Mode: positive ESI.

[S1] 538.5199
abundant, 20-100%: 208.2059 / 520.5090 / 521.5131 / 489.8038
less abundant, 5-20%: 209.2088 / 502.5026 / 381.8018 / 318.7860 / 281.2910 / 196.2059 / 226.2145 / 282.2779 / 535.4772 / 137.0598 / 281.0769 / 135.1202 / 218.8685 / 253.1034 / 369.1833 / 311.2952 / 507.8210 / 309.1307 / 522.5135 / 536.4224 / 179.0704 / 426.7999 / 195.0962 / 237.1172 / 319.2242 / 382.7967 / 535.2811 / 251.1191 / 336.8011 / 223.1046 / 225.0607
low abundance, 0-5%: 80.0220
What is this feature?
Tentatively the lipid Cer 34:1;O2 (C34H67NO3, [M+H]+). Eluted at 13.5 min.
Fragment ions: m/z 137.0598 C8H9O2+; m/z 196.2059 C13H26N+; m/z 208.2059 C14H26N+; m/z 282.2779 C18H36NO+; m/z 311.2952 C20H39O2+; m/z 520.5090 C34H66NO2+ (H2O lost)

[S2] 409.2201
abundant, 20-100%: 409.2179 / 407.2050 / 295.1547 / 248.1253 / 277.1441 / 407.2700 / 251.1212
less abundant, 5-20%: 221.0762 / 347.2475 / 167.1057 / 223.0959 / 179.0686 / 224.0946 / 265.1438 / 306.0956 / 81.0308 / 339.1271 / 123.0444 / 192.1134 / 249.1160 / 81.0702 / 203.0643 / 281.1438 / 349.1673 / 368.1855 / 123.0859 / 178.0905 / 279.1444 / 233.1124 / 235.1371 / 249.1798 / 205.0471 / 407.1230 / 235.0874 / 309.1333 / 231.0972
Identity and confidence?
Small ions: 123.0444 C7H7O2+, 81.0702 C6H9+. No formula scored well. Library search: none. Eluted at 14.4 min.

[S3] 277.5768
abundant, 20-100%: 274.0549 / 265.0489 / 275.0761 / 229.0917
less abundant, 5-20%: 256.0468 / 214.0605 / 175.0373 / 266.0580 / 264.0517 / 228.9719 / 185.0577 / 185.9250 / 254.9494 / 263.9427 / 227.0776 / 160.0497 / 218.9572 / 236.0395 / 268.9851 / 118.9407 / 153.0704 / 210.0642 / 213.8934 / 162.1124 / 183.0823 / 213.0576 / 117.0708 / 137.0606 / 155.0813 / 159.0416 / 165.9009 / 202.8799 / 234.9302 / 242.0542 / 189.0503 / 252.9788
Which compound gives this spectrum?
No formula scored well. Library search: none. Eluted at 15.0 min.

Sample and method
Source: Citrus sinensis
Mass spectrometer: maXis 4G
Preparation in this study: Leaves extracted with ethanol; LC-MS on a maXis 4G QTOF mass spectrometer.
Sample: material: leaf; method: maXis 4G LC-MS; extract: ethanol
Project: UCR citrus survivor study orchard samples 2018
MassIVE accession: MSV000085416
